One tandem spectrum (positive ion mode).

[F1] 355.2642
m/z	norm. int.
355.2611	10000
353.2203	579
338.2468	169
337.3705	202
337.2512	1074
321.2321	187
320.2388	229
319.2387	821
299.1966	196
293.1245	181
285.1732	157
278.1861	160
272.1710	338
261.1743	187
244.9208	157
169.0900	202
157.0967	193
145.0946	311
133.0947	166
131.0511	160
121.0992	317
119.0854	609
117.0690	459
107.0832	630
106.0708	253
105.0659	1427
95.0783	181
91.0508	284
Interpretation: Tentative composition C24H35O2+. Retention time: 873 s.

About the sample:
Organism: Streptomyces
MS platform: micrOTOF-Q II
Preparation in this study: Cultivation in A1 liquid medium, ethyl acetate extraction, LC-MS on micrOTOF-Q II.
Study design: Marine bacteria isolated from Brazilian waters were grown in A1 liquid medium and extracted with ethyl acetate. The design compares different isolates against a medium-only control.
Material: bacterial culture extract
Strain: BRB-033
Method: micrOTOF-Q II
Medium: A1 liquid medium
Extract: ethyl acetate
Project: Marine Bacteria from Sao / Brazil
Repository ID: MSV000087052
